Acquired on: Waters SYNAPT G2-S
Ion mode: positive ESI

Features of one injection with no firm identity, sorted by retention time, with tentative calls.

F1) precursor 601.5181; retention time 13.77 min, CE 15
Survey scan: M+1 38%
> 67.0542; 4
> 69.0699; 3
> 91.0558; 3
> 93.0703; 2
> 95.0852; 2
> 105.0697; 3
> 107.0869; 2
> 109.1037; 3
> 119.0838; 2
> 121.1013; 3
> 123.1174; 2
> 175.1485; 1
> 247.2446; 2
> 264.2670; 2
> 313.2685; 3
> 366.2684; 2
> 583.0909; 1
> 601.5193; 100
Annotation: Not annotated.

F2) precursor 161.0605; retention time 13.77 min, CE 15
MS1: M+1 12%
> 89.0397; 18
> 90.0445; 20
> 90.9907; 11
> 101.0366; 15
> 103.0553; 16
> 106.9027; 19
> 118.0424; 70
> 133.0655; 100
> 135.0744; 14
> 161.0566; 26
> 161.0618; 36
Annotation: Ion formula C10H9O2+; adduct and structure open. A better scan would help confirm this. Estimated probability 0.96.
Peak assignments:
89.0397 C7H5+ (C3H4O2 lost)
101.0366 C8H5+ (C2H4O2 lost)
103.0553 C8H7+ (C2H2O2 lost)
133.0655 C9H9O+ (CO lost)

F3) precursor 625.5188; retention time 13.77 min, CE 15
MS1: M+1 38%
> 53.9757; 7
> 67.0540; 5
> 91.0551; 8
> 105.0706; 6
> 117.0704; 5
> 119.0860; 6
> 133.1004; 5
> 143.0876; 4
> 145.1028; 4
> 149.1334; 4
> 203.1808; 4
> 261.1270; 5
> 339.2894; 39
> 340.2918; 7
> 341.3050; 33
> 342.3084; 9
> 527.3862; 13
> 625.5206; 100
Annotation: Not annotated.

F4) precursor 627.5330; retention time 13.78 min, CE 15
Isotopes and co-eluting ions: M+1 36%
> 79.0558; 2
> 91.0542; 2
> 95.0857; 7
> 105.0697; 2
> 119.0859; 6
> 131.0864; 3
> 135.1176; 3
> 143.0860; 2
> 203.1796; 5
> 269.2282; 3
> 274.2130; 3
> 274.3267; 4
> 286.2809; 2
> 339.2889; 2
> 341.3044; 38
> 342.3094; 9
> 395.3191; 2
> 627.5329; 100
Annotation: Tentative composition C41H71O4+.
Peak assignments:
79.0558 C6H7+
91.0542 C7H7+
95.0857 C7H11+
105.0697 C8H9+
119.0859 C9H11+
131.0864 C10H11+
135.1176 C10H15+
143.0860 C11H11+
203.1796 C15H23+
269.2282 C20H29+
339.2889 C21H39O3+
341.3044 C21H41O3+
627.5329 precursor

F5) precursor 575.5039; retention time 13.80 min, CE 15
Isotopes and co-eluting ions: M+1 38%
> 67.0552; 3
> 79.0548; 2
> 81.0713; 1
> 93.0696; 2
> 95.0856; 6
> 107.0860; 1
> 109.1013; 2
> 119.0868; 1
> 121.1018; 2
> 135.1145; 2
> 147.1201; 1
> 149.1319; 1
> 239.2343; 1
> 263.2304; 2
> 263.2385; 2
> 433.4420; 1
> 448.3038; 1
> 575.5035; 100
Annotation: C37H67O4+; most likely C37H68O5 as [M+H-H2O]+. No structure assigned. A better scan would help confirm this. Estimated probability 0.83.
Peak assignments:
67.0552 C5H7+
79.0548 C6H7+
81.0713 C6H9+
93.0696 C7H9+
95.0856 C7H11+
107.0860 C8H11+
109.1013 C8H13+
119.0868 C9H11+
121.1018 C9H13+
135.1145 C10H15+
149.1319 C11H17+
239.2343 C16H31O+
263.2385 C18H31O+
433.4420 C30H57O+
575.5035 precursor

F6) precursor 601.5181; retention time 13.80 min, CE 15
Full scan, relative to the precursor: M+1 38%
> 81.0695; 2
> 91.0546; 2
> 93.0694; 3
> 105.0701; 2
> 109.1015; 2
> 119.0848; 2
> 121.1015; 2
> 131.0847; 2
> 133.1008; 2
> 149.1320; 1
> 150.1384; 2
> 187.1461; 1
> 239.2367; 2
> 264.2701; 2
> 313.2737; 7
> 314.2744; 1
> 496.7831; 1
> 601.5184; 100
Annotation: Candidate ion formulas, none certain: C39H69O4+ 0.70; C34H69N2O6+ 0.12. The first would be C39H68O4 as [M+H]+. Under C39H69O4+: fragments: 313.2737 C19H37O3+, 239.2367 C16H31O+, 187.1461 C14H19+, 149.1320 C11H17+, 133.1008 C10H13+, 131.0847 C10H11+, 121.1015 C9H13+, 119.0848 C9H11+, 109.1015 C8H13+, 105.0701 C8H9+, 93.0694 C7H9+, 91.0546 C7H7+, 81.0695 C6H9+.

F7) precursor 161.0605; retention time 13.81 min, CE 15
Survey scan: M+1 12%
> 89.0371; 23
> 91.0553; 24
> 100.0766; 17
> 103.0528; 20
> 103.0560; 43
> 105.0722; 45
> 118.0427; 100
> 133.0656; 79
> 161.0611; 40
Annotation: C10H9O2+; most likely C10H10O3 as [M+H-H2O]+. No structure assigned. Estimated probability 0.75.
Chance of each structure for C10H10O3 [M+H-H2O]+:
10% 3-Methoxycinnamic acid, COc1cccc(C=CC(=O)O)c1
90% not listed
Peak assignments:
89.0371 C7H5+ (C3H4O2 lost)
91.0553 C7H7+ (C3H2O2 lost)
103.0528 C8H7+ (C2H2O2 lost)
133.0656 C9H9O+ (CO lost)

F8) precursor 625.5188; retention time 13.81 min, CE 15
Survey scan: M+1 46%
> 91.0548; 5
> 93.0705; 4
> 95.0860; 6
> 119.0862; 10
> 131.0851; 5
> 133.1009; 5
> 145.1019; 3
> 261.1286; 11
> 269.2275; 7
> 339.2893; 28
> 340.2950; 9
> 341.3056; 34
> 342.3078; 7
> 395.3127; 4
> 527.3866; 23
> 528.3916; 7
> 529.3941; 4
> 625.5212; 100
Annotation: No annotation.

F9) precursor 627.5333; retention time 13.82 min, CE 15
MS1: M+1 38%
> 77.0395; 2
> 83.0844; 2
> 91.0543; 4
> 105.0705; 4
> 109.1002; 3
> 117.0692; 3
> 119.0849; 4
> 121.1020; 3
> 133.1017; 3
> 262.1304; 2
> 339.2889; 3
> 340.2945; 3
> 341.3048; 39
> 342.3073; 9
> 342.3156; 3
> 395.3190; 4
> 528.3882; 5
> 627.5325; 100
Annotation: Tentative composition C41H71O4+. A better scan would help confirm this. Estimated probability 0.72.
Peak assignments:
77.0395 C6H5+
83.0844 C6H11+
91.0543 C7H7+
105.0705 C8H9+
109.1002 C8H13+
117.0692 C9H9+
119.0849 C9H11+
121.1020 C9H13+
133.1017 C10H13+
339.2889 C21H39O3+
341.3048 C21H41O3+
627.5325 precursor

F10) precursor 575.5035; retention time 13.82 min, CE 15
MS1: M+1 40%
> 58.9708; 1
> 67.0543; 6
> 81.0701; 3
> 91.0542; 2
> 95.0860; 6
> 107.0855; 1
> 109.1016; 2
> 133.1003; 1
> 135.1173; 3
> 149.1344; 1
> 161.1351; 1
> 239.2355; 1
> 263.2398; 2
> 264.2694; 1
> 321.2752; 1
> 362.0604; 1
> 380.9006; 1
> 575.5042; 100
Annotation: C37H67O4+; most likely C37H68O5 as [M+H-H2O]+. No structure assigned. Class: Glycerolipids. A better scan would help confirm this. Estimated probability 0.84.
Peak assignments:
67.0543 C5H7+
81.0701 C6H9+
91.0542 C7H7+
95.0860 C7H11+
107.0855 C8H11+
109.1016 C8H13+
133.1003 C10H13+
135.1173 C10H15+
239.2355 C16H31O+
321.2752 C21H37O2+
575.5042 precursor

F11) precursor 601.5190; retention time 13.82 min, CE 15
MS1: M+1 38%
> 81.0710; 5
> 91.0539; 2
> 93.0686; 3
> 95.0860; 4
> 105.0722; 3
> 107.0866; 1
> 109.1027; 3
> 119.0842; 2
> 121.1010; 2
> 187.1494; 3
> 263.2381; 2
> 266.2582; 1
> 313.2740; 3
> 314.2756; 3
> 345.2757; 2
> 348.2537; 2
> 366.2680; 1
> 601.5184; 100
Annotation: Unassigned.

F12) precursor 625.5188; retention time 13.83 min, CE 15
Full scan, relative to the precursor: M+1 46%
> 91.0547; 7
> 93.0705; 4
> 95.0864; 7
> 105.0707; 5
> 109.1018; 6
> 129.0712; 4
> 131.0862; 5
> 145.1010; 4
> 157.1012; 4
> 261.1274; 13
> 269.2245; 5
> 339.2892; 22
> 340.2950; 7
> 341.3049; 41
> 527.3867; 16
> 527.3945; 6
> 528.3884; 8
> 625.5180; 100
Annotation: Tentative composition C41H69O4+.
Peak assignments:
91.0547 C7H7+
93.0705 C7H9+
95.0864 C7H11+
105.0707 C8H9+
109.1018 C8H13+
129.0712 C10H9+
131.0862 C10H11+
145.1010 C11H13+
157.1012 C12H13+
261.1274 C19H17O+
269.2245 C20H29+
339.2892 C21H39O3+
341.3049 C21H41O3+
625.5180 precursor

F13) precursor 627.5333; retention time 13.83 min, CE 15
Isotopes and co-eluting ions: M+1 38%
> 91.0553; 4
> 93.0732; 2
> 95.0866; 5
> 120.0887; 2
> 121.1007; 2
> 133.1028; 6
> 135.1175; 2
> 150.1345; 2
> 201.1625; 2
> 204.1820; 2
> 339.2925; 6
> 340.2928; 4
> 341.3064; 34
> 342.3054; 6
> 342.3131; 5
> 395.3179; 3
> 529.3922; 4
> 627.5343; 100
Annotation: Tentative composition C41H71O4+. A better scan would help confirm this. Estimated probability 0.72.
Peak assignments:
91.0553 C7H7+
95.0866 C7H11+
121.1007 C9H13+
135.1175 C10H15+
201.1625 C15H21+
341.3064 C21H41O3+
395.3179 C24H43O4+
627.5343 precursor

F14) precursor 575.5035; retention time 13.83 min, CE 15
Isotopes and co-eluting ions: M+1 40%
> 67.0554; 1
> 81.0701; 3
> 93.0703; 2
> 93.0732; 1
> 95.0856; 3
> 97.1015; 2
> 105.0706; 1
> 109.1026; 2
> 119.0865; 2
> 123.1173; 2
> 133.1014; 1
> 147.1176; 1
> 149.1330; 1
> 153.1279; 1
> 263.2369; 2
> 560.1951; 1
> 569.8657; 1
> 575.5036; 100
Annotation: C37H67O4+; most likely C37H68O5 as [M+H-H2O]+. No structure assigned. Class: Glycerolipids. A better scan would help confirm this. Estimated probability 0.83.
Peak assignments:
67.0554 C5H7+
81.0701 C6H9+
93.0703 C7H9+
95.0856 C7H11+
97.1015 C7H13+
105.0706 C8H9+
109.1026 C8H13+
119.0865 C9H11+
123.1173 C9H15+
133.1014 C10H13+
147.1176 C11H15+
149.1330 C11H17+
153.1279 C10H17O+
263.2369 C18H31O+
575.5036 precursor

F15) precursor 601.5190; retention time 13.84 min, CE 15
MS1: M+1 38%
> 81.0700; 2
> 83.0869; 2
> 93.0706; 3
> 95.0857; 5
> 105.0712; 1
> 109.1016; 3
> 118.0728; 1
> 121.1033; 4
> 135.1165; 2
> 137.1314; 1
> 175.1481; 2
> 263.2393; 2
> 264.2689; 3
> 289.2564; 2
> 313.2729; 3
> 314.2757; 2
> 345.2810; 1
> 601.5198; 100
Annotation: No annotation.
